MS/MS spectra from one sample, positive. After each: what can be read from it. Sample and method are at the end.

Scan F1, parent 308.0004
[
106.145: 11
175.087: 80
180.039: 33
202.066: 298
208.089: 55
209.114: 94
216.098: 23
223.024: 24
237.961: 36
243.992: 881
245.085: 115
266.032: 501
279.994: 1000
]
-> Reads as inorganic or metal-containing ion. This scan alone may not settle the call. Confidence 0.78. RT 56.2 min. Collision energy 35.

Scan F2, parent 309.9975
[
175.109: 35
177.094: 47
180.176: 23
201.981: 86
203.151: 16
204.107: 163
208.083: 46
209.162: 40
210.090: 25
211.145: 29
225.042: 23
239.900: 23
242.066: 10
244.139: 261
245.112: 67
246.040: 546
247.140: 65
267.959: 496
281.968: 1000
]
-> Reads as inorganic or metal-containing ion. This scan alone may not settle the call. Confidence 0.78. RT 56.1 min. Collision energy 35.

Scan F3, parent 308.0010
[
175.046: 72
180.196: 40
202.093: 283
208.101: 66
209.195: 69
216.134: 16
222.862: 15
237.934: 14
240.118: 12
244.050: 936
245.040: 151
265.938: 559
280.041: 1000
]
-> Reads as inorganic or metal-containing ion. This scan alone may not settle the call. Confidence 0.78. RT 56.1 min. Collision energy 35.

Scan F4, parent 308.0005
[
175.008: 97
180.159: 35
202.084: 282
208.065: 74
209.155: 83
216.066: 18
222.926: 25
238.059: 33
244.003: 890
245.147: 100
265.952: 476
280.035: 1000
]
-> Reads as inorganic or metal-containing ion. This scan alone may not settle the call. Confidence 0.78. RT 56.3 min. Collision energy 35.

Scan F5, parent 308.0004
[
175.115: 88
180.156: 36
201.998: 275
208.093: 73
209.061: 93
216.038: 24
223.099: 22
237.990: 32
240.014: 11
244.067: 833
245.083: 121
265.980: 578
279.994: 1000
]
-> Reads as inorganic or metal-containing ion. This scan alone may not settle the call. Confidence 0.78. RT 56.2 min. Collision energy 35.

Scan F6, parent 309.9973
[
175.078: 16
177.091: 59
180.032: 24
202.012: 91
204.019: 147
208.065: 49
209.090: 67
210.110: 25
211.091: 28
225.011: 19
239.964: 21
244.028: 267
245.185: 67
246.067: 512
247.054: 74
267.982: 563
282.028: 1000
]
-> Reads as inorganic or metal-containing ion. This scan alone may not settle the call. Confidence 0.78. RT 56.2 min. Collision energy 35.

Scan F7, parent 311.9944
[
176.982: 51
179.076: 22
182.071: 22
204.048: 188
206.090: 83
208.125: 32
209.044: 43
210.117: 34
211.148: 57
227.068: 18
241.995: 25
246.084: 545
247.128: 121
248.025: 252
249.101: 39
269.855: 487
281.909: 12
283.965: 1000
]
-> Reads as inorganic or metal-containing ion. This scan alone may not settle the call. Confidence 0.78. RT 56.2 min. Collision energy 35.

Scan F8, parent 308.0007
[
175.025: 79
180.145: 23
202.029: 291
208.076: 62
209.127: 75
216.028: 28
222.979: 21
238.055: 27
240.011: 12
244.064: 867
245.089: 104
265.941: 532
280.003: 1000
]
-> Reads as inorganic or metal-containing ion. This scan alone may not settle the call. Confidence 0.78. RT 56.2 min. Collision energy 35.

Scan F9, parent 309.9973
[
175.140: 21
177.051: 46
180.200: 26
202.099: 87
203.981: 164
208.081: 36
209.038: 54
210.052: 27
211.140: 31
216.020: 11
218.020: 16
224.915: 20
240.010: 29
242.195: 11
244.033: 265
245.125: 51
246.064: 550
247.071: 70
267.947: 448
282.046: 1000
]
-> Reads as inorganic or metal-containing ion. This scan alone may not settle the call. Confidence 0.78. RT 56.2 min. Collision energy 35.

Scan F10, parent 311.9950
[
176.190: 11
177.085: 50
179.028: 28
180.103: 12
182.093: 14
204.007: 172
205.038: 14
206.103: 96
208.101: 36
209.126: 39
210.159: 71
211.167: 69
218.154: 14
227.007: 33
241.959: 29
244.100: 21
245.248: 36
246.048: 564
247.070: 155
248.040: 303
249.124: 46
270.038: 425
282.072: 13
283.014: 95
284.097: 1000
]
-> Reads as inorganic or metal-containing ion. This scan alone may not settle the call. Confidence 0.78. RT 56.2 min. Collision energy 35.

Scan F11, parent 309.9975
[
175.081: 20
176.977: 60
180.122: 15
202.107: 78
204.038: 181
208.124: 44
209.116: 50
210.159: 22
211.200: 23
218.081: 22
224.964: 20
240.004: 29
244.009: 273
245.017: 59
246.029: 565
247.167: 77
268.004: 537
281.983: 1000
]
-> Reads as inorganic or metal-containing ion. This scan alone may not settle the call. Confidence 0.78. RT 56.2 min. Collision energy 35.

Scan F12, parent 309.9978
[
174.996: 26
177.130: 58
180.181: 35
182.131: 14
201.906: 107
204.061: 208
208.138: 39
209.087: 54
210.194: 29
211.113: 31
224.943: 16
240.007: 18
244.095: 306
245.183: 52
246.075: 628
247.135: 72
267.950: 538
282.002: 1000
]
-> Reads as inorganic or metal-containing ion. This scan alone may not settle the call. Confidence 0.78. RT 56.2 min. Collision energy 35.

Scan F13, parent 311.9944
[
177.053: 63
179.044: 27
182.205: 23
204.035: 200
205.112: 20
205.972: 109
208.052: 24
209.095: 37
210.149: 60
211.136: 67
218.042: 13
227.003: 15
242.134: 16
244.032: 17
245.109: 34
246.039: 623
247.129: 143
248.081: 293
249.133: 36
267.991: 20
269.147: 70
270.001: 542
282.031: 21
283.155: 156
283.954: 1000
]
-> Reads as inorganic or metal-containing ion. This scan alone may not settle the call. Confidence 0.78. RT 56.2 min. Collision energy 35.

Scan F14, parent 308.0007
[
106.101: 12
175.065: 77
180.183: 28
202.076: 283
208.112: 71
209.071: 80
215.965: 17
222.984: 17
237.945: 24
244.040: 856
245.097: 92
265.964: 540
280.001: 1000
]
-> Reads as inorganic or metal-containing ion. This scan alone may not settle the call. Confidence 0.78. RT 56.1 min. Collision energy 35.

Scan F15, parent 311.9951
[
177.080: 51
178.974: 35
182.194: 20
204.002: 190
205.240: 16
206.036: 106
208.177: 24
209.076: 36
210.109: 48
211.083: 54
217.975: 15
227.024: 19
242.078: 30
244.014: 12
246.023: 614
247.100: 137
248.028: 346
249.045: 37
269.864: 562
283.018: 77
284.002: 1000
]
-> Reads as inorganic or metal-containing ion. This scan alone may not settle the call. Confidence 0.78. RT 56.3 min. Collision energy 35.

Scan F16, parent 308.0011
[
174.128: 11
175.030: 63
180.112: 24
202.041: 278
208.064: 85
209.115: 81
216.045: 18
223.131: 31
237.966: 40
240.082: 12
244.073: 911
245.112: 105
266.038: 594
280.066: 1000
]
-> Reads as inorganic or metal-containing ion. This scan alone may not settle the call. Confidence 0.78. RT 56.2 min. Collision energy 35.

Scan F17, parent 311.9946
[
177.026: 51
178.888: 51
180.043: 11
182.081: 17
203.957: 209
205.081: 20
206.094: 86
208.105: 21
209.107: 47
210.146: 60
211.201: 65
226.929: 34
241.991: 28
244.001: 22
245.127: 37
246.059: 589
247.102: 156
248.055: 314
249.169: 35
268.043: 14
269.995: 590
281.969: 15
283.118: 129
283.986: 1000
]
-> Reads as inorganic or metal-containing ion. This scan alone may not settle the call. Confidence 0.78. RT 56.1 min. Collision energy 35.

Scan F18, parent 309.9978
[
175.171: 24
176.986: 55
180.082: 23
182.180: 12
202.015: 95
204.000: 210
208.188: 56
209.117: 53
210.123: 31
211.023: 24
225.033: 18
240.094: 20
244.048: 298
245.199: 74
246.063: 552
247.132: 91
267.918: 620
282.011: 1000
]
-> Reads as inorganic or metal-containing ion. This scan alone may not settle the call. Confidence 0.78. RT 56.1 min. Collision energy 35.

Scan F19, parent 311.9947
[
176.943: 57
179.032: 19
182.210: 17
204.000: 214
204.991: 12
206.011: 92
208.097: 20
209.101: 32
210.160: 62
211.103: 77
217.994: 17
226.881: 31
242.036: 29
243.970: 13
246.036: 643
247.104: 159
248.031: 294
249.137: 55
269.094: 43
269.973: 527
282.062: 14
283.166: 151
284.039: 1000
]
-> Reads as inorganic or metal-containing ion. This scan alone may not settle the call. Confidence 0.78. RT 56.2 min. Collision energy 35.

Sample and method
Organism listed for the study: Brassica oleracea var. capitata
Acquired on: LTQ-FT (Thermo Fisher Scientific)
This injection: cultivar: K7-705; tissue: leaf; organism: Brassica oleracea var. capitata
Project: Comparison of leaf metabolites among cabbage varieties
